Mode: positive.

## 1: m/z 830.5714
LARGE: 184.072 [C5H15NO4P+] 830.574 [C48H81NO8P+ (precursor)]
SMALL: 86.095 [C5H12N+] 185.076 828.542
ID: Likely the lipid PC 40:8 (C48H80NO8P, [M+H]+). Retention time: 13.0 min.

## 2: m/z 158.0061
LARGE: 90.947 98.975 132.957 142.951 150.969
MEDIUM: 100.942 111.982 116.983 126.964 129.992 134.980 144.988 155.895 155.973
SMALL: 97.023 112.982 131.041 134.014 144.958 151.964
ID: Likely inorganic or metal-containing ion. Retention time: 15.0 min.

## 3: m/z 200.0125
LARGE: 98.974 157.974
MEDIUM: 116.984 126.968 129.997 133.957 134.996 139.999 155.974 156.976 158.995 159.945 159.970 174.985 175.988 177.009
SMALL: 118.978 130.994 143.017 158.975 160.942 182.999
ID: Likely inorganic or metal-containing ion. A better scan would help confirm this. Retention time: 15.0 min.

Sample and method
Organism or sample type: Mus musculus
Mass spectrometer: maXis
Preparation in this study: Tissue and fecal extracts in solvent, with extraction solvent blanks, pooled QC and dilution series; LC-MS on a maXis QTOF.
Title: CalTech murine model autism study
